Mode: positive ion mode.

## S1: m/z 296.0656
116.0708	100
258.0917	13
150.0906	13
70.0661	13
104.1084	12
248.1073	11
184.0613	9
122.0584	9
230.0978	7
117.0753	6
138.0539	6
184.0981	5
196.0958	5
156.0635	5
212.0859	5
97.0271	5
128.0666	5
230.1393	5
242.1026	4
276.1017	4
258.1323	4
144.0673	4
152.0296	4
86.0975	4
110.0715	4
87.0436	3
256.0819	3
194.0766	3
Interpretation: Small ions: 116.0708 C5H10NO2+, 70.0661 C4H8N+. Candidate ion formulas, none certain: C11H16NNaO5P+ (57% of fragment height). Retention time: 15 s.

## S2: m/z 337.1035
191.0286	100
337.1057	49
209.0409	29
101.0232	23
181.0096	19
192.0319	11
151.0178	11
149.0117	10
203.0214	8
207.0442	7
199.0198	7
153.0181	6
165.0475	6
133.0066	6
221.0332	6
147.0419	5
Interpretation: Ion formula probably C18H18NaO5+. Another ion of the same compound would help confirm this. Retention time: 97 s.

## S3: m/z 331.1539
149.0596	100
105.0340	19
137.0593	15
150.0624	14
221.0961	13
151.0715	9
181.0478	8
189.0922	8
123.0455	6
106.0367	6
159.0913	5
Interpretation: Ion formula probably C19H23O5+. The call may need more than this one scan. Retention time: 217 s.
Annotated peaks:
- 105.0340: C7H5O+
- 137.0593: C8H9O2+
- 149.0596: C9H9O2+
- 221.0961: C16H13O+

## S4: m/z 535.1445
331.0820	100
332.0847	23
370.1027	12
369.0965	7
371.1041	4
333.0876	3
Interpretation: Ion formula probably C25H27O13+. Retention time: 227 s.
Annotated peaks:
- 331.0820: C17H15O7+
- 369.0965: C20H17O7+
- 370.1027: C20H18O7+•

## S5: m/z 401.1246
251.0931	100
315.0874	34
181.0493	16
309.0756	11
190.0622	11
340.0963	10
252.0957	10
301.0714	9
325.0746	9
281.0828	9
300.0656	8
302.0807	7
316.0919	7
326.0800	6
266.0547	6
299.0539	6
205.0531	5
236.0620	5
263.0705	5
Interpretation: Candidate ion formulas, none certain: C22H17N4O4+ (96% of fragment height). Retention time: 231 s.

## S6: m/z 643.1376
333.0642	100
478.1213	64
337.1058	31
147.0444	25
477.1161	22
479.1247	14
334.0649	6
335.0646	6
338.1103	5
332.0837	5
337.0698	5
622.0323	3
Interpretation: Ion formula C24H28N8NaO8S2+; adduct and structure open. This scan alone may not settle the call. Retention time: 263 s.

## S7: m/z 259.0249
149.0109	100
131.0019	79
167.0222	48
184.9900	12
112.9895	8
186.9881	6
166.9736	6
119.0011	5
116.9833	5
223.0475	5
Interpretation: Likely metal adduct ion. Retention time: 347 s.

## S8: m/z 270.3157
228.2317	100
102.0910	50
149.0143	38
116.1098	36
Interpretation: Ion formula C18H40N+; adduct and structure open. Retention time: 514 s.

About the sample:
Source given for the study: food metagenome
Acquired on: maXis
Preparation in this study: Standard global foodomics ethanol extraction; C18 reversed-phase UHPLC; Bruker maXis Impact QTOF, positive polarity LC-MS/MS.
This injection: extract: ethanol extraction; method: C18 RP-UHPLC, positive mode, Bruker maXis Impact; beverage category: syrah, red; material: Lorimar 2013 Grenache, Syrah, 13.5% AV
Study: GFOP beverage
Accession: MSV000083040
